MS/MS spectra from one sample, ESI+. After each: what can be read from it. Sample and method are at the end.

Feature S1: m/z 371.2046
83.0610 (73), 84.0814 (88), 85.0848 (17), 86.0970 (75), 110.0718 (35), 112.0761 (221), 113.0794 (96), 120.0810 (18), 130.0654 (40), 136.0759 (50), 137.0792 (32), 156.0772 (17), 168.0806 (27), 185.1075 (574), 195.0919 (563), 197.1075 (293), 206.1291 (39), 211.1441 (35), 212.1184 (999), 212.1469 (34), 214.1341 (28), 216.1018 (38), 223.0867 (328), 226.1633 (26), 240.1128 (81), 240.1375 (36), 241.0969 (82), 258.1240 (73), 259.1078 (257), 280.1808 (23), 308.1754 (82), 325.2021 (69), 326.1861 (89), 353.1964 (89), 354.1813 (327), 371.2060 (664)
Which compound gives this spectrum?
Candidate ion formulas, none certain: C15H27N6O5+ (score 0.79, explains 76%). Top candidate: [M+H]+ of C15H26N6O5. Assuming C15H27N6O5+: assigned ions: 212.1184 C13H14N3+, 197.1075 C13H13N2+, 195.0919 C13H11N2+, 185.1075 C12H13N2+, 112.0761 C6H10NO+, 84.0814 C5H10N+. Observed at 191 s.

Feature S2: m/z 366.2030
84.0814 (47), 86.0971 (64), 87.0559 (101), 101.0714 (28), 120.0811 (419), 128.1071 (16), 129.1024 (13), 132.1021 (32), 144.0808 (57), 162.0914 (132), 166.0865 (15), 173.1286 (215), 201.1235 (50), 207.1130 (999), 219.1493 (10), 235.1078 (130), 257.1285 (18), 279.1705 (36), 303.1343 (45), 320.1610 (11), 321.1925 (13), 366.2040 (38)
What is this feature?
Likely formula C18H27N3O5 ([M+H]+, ion C18H28N3O5+). Likely class: Polypeptides. Observed at 191 s.
Candidates for C18H27N3O5 [M+H]+, with the chance of each: Ser-Phe-Leu, CC(C)CC(NC(=O)C(Cc1ccccc1)NC(=O)C(N)CO)C(=O)O: 0.20; Ser-Phe-Ile, CCC(C)C(NC(=O)C(Cc1ccccc1)NC(=O)C(N)CO)C(=O)O: 0.14; none of these: 0.66

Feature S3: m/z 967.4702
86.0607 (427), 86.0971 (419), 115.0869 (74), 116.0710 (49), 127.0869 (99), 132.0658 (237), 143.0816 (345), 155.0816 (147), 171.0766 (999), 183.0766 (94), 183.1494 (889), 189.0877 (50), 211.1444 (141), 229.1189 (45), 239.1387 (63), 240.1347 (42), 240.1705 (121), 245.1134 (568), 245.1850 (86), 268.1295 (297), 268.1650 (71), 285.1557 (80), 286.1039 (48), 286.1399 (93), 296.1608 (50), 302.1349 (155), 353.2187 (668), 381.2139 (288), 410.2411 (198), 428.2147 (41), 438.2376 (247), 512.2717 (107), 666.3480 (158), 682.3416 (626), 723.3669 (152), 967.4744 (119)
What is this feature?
Low-mass fragments fit 171.0766 C7H11N2O3+, 143.0816 C6H11N2O2+, 132.0658 C5H10NO3+, 86.0971 C5H12N+, 86.0607 C4H8NO+. Possible markers: 86.0971 (leucine or isoleucine immonium). Observed at 192 s.

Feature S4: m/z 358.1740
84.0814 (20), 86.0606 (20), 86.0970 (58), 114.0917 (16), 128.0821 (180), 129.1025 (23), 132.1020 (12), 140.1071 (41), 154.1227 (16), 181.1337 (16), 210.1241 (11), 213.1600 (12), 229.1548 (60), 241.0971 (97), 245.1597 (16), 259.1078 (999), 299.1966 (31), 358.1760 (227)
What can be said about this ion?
Low-mass fragments fit 128.0821 C5H10N3O+, 86.0970 C5H12N+. Observed at 193 s.

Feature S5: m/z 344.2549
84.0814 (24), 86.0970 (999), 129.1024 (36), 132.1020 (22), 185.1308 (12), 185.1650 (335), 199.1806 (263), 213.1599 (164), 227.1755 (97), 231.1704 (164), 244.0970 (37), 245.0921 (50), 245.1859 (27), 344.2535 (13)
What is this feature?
Fragments: 231.1704 C11H23N2O3+, 227.1755 C12H23N2O2+, 213.1599 C11H21N2O2+, 199.1806 C11H23N2O+, 185.1650 C10H21N2O+, 86.0970 C5H12N+. Tentatively Val-Leu-Ile, CCC(C)C(NC(=O)C(CC(C)C)NC(=O)C(N)C(C)C)C(=O)O or a related isomer (C17H33N3O4, [M+H]+). Likely class: Polypeptides. Observed at 193 s.

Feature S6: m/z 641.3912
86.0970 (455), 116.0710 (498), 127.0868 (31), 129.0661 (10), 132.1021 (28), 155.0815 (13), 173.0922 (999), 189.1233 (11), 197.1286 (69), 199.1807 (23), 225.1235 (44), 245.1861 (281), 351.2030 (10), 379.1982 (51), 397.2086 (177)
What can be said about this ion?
Candidate ion formulas, none certain: C35H53N4O7+ (score 0.13, explains 100%). Low-mass fragments fit 173.0922 C7H13N2O3+, 116.0710 C5H10NO2+, 86.0970 C5H12N+. Possible markers: 86.0970 (leucine or isoleucine immonium). Observed at 193 s.

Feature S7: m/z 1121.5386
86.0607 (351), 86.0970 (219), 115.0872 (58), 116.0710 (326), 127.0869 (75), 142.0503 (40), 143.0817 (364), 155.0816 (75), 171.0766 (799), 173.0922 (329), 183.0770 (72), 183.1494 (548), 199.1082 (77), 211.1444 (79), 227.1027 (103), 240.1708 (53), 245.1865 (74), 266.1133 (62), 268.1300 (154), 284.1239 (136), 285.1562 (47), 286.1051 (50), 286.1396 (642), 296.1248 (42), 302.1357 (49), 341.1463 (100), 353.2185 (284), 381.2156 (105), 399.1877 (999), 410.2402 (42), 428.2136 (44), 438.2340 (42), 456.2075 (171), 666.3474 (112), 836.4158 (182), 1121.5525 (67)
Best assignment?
Low-mass fragments fit 173.0922 C7H13N2O3+, 171.0766 C7H11N2O3+, 143.0817 C6H11N2O2+, 116.0710 C5H10NO2+, 86.0607 C4H8NO+. Observed at 196 s.

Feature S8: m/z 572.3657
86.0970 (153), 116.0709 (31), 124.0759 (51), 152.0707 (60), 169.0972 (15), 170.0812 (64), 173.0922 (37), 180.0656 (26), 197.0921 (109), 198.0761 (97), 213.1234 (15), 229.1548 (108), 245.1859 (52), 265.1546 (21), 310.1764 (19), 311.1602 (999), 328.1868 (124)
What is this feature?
Low-mass fragments fit 170.0812 C8H12NO3+, 152.0707 C8H10NO2+, 124.0759 C7H10NO+, 86.0970 C5H12N+. Possible markers: 86.0970 (leucine or isoleucine immonium). Observed at 197 s.

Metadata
Organism: Alteromonas
MS platform: Q Exactive
Medium: iron-supplemented medium
Genotype: wild type
Extract: PPL SPE, not acidified
Title: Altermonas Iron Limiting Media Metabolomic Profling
Keywords: Altermonas, Petrobactin, Siderophores, Metabolomics
Accession: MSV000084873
